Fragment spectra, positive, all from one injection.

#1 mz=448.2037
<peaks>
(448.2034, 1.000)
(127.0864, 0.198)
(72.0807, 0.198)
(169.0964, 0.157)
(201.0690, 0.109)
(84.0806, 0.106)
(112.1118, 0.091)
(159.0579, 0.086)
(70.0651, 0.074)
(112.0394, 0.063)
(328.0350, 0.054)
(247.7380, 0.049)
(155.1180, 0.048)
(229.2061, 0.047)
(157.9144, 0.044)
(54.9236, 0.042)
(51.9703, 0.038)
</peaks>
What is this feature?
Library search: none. No confident formula. Fragments with one fitting formula: 127.0864 C6H11N2O+, 112.1118 C7H14N+, 84.0806 C5H10N+, 72.0807 C4H10N+, 70.0651 C4H8N+. Eluted at 178 s.

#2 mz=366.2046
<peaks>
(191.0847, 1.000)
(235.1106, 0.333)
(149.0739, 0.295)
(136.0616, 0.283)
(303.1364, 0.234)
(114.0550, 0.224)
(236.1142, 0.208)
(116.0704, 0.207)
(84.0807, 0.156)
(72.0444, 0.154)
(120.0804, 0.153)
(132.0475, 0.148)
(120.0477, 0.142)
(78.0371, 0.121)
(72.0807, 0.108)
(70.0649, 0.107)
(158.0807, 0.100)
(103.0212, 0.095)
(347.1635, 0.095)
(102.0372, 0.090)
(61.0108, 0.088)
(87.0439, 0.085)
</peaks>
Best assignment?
Ion formula probably C15H32N3O5S+. This ion alone may not settle the call. Eluted at 242 s.

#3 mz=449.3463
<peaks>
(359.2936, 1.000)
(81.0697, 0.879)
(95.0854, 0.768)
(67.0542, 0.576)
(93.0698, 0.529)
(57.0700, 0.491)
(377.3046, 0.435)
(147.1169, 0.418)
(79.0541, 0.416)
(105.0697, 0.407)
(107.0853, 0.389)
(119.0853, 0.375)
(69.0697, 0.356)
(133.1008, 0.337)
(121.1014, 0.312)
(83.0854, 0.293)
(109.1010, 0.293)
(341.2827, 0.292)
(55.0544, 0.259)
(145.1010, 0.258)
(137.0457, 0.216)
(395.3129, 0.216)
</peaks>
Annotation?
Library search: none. Candidate ion formulas, none certain: C24H49O7+ 0.84. Top candidate: [M+H]+ of C24H48O7. Under C24H49O7+: fragments: 359.2936 C24H39O2+, 81.0697 C6H9+. Eluted at 328 s.

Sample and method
Organism or sample type: Mus musculus
Instrument: Q Exactive
Preparation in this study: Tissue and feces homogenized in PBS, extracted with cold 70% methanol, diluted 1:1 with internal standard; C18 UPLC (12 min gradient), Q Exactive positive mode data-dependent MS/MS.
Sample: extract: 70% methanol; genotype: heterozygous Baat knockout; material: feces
Data set: BAAT knockout mouse metabolome
MassIVE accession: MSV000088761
